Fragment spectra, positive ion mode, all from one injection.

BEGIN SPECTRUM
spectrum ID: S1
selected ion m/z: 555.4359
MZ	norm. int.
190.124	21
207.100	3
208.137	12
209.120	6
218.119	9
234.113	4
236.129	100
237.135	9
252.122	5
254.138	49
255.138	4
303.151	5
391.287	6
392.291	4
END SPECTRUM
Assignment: Best ion formula, uncertain: C31H59N2O6+. Another ion of the same compound would help confirm this. Estimated probability 0.51. Retention time: 9.3 min.
Assigned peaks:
- 236.129 C13H18NO3+
- 252.122 C13H18NO4+
- 254.138 C13H20NO4+
- 255.138 C17H19O2+

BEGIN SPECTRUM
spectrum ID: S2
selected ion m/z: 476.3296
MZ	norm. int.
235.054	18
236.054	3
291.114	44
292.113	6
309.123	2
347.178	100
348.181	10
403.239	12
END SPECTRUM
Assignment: [M+NH4]+ of C28H43O3P; best candidate, uncertain: bis(2,4-ditert-butylphenyl) hydrogen phosphite, CC(C)(C)c1ccc(OP(O)Oc2ccc(C(C)(C)C)cc2C(C)(C)C)c(C(C)(C)C)c1. Class: Benzene and substituted derivatives. Estimated probability 0.57. Retention time: 9.4 min.
Ranked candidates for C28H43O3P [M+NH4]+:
- bis(2,4-ditert-butylphenyl) hydrogen phosphite, CC(C)(C)c1ccc(OP(O)Oc2ccc(C(C)(C)C)cc2C(C)(C)C)c(C(C)(C)C)c1 57%
- none of these 43%
Assigned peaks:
- 291.114 C16H20O3P+ loss of C12H27N
- 347.178 C20H28O3P+ loss of C8H19N
- 403.239 C24H36O3P+ loss of C4H11N

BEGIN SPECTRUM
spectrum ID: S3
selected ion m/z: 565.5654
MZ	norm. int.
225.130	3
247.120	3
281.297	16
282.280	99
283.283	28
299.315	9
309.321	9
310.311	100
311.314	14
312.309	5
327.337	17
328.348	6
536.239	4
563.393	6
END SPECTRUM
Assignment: Ion formula C36H73N2O2+; adduct and structure open. This scan alone may not settle the call. Retention time: 9.4 min.

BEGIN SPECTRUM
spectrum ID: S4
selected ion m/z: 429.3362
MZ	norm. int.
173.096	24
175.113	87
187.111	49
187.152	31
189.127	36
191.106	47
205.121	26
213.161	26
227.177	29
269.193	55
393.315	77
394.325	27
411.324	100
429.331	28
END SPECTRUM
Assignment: Ion formula C28H45O3+; adduct and structure open. Retention time: 8.9 min.

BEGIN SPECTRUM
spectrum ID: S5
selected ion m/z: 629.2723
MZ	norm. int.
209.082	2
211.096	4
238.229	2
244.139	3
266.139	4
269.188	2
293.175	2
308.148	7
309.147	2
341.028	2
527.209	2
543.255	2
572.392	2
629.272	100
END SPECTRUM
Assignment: Best ion formula, uncertain: C36H38N4NaO5+. Another ion of the same compound would help confirm this. Estimated probability 0.73. Retention time: 9.0 min.
Assigned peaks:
- 209.082 C12H9N4+
- 211.096 C11H15O4+
- 266.139 C14H20NO4+
- 269.188 C17H26NaO+
- 308.148 C16H22NO5+
- 629.272 precursor

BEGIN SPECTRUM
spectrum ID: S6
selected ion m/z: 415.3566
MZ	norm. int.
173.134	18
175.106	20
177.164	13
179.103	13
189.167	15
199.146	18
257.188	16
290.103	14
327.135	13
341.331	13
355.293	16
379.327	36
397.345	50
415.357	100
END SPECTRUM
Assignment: Best ion formula, uncertain: C28H47O2+. Some main peaks are unassigned, so the spectrum may be mixed. Retention time: 9.2 min.

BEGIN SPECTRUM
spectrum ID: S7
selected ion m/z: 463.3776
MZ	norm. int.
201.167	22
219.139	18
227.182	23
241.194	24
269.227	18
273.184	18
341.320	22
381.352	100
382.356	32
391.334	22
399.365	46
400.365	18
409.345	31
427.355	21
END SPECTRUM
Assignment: Best ion formula, uncertain: C29H51O4+. This scan alone may not settle the call. Retention time: 9.0 min.

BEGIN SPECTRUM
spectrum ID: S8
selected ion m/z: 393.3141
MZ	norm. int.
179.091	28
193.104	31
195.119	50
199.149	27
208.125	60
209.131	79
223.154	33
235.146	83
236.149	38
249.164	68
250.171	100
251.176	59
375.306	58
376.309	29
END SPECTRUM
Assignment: Best ion formula, uncertain: C28H41O+. Retention time: 8.8 min.

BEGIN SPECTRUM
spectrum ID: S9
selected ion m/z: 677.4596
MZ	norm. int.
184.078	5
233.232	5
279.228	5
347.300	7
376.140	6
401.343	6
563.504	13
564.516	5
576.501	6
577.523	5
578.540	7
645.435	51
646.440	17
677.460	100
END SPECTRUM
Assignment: Best ion formula, uncertain: C37H66NaO9+. Estimated probability 0.81. Retention time: 8.8 min.
Assigned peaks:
- 279.228 C16H32NaO2+
- 401.343 C27H45O2+
- 645.435 C36H62NaO8+ loss of CH4O
- 677.460 precursor

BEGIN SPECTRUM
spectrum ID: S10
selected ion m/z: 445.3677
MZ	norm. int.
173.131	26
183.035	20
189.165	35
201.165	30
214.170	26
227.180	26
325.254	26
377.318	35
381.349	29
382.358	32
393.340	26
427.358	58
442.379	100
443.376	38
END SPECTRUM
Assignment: Best ion formula, uncertain: C29H49O3+. Retention time: 9.0 min.

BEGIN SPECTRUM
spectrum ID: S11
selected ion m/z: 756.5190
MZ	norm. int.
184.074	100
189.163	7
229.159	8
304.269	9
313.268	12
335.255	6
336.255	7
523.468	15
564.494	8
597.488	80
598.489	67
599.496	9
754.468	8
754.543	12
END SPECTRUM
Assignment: Best ion formula, uncertain: C41H75NO9P+. This scan alone may not settle the call. Estimated probability 0.90. Retention time: 8.6 min.
Assigned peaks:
- 184.074 C5H15NO4P+
- 189.163 C14H21+
- 229.159 C16H21O+
- 597.488 C39H65O4+ loss of C2H10NO5P

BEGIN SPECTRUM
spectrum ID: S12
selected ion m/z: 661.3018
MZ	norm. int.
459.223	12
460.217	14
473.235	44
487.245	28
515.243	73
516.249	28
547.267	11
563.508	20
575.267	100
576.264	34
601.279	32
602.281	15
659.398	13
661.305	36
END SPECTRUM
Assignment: Precursor loses C2H4O2 to 601.279, C6H10O4 to 515.243. No formula scored well. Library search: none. Retention time: 8.8 min.

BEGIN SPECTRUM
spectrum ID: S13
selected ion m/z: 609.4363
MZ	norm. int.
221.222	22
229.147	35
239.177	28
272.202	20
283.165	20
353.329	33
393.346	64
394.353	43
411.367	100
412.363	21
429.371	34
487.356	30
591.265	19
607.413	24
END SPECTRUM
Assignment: Ion formula C35H61O8+; adduct and structure open. This scan alone may not settle the call. Retention time: 8.8 min.

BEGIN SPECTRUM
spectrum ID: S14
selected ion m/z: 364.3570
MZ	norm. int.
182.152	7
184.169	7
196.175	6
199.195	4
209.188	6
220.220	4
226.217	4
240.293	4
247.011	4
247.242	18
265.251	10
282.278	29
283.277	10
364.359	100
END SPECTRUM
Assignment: Likely formula C24H45NO ([M+H]+, ion C24H46NO+). Retention time: 9.2 min.

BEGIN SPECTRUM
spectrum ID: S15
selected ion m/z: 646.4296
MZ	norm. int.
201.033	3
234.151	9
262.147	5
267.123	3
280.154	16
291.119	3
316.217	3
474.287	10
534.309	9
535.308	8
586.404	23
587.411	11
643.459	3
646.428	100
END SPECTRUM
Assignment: Best ion formula, uncertain: C35H61NNaO8+. This scan alone may not settle the call. Retention time: 9.2 min.

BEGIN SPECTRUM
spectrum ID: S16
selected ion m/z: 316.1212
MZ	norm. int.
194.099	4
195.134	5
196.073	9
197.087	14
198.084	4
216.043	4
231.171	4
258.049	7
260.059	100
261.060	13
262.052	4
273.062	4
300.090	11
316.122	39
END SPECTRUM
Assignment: [M+H]+ of C17H18ClN3O; best candidate, uncertain: Bumetrizole, Cc1cc(-n2nc3ccc(Cl)cc3n2)c(O)c(C(C)(C)C)c1. Class: Azoles. Estimated probability 0.62. Retention time: 9.0 min.
Ranked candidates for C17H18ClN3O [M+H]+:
- Bumetrizole, Cc1cc(-n2nc3ccc(Cl)cc3n2)c(O)c(C(C)(C)C)c1 62%
- none of these 38%
Assigned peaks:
- 260.059 C13H11ClN3O+ loss of C4H8
- 300.090 C16H15ClN3O+ loss of CH4
- 316.122 precursor

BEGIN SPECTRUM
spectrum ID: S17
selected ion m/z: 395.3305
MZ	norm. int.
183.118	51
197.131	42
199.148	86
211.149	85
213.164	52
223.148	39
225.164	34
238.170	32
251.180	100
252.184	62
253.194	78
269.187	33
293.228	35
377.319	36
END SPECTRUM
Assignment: Ion formula C28H43O+; adduct and structure open. Retention time: 8.9 min.

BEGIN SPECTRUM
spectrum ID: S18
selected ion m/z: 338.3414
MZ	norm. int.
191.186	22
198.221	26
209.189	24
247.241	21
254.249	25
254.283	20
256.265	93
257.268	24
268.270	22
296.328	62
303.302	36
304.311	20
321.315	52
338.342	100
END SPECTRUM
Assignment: Ion formula C22H44NO+; adduct and structure open. Retention time: 9.2 min.

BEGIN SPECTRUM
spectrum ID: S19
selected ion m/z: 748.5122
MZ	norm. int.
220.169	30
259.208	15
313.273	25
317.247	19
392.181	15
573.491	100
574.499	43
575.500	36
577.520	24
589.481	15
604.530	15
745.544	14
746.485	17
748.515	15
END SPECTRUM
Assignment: Best ion formula, uncertain: C39H75NO10P+. Retention time: 9.0 min.

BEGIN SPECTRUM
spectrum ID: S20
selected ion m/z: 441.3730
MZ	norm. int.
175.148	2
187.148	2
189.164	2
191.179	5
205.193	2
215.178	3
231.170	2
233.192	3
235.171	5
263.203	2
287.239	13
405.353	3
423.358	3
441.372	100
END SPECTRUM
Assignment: Ion formula C30H49O2+; adduct and structure open. This scan alone may not settle the call. Retention time: 9.0 min.

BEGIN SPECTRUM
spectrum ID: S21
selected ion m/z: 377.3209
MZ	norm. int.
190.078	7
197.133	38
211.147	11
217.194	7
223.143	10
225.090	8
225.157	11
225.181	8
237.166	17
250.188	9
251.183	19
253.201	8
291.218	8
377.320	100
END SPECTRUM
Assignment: Best ion formula, uncertain: C28H41+. This scan alone may not settle the call. Retention time: 8.9 min.

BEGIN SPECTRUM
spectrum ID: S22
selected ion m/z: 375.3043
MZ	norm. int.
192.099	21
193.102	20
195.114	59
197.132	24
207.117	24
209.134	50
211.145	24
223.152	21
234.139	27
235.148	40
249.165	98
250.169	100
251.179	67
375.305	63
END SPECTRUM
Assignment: Best ion formula, uncertain: C28H39+. This scan alone may not settle the call. Retention time: 8.8 min.

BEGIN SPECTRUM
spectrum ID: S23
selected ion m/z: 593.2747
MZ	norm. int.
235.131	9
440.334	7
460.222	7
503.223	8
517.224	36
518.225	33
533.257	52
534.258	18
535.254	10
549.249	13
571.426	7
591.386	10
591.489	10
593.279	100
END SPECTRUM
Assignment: Best ion formula, uncertain: C35H37N4O5+. This scan alone may not settle the call. Retention time: 8.6 min.

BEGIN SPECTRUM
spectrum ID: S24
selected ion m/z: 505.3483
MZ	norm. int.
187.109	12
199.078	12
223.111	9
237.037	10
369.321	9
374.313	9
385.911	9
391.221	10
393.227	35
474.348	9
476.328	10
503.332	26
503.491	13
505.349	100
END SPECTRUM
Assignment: Best ion formula, uncertain: C28H50NaO6+. This scan alone may not settle the call. Retention time: 9.1 min.

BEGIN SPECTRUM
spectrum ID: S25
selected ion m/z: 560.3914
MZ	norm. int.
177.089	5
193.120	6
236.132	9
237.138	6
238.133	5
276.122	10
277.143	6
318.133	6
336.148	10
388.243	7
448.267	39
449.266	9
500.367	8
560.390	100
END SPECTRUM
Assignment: Best ion formula, uncertain: C31H55NNaO6+. This scan alone may not settle the call. Retention time: 9.1 min.

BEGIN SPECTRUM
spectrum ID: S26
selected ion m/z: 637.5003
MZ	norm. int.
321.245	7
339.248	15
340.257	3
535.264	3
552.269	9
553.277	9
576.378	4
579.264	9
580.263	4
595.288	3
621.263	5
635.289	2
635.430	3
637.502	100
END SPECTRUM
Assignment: Best ion formula, uncertain: C36H70NaO7+. Another ion of the same compound would help confirm this. Retention time: 8.8 min.

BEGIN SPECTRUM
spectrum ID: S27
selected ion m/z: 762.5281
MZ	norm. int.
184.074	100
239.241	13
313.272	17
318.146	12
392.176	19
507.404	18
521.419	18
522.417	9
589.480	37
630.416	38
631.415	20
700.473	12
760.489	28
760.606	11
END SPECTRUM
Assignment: Tentatively the lipid PS 34:1 (C40H76NO10P, [M+H]+). Estimated probability 0.60. Retention time: 9.1 min.
Assigned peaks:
- 184.074 C5H15NO4P+
- 318.146 C14H25NO5P+
- 507.404 C31H55O5+
- 521.419 C32H57O5+
- 522.417 C31H56NO5+
- 589.480 C37H65O5+ loss of C3H12NO5P

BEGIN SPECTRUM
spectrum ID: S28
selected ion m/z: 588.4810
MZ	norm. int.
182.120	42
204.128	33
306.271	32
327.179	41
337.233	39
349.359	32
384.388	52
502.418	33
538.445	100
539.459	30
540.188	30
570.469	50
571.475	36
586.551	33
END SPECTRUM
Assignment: Ion formula C33H66NO7+; adduct and structure open. This scan alone may not settle the call. Retention time: 9.4 min.

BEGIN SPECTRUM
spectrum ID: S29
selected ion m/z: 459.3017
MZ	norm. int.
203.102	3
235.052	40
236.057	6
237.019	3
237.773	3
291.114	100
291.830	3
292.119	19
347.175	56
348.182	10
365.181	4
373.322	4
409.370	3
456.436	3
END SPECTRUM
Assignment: Best ion formula, uncertain: C28H44O3P+. This scan alone may not settle the call. Estimated probability 0.73. Retention time: 9.4 min.
Assigned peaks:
- 235.052 C12H12O3P+
- 291.114 C16H20O3P+ loss of C12H24
- 347.175 C20H28O3P+ loss of C8H16

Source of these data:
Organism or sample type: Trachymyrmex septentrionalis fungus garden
MS platform: maXis
Extract: dichloromethane/methanol
Method: C18 reversed phase, ESI, maXis Q-TOF
Material: fungus garden
Project: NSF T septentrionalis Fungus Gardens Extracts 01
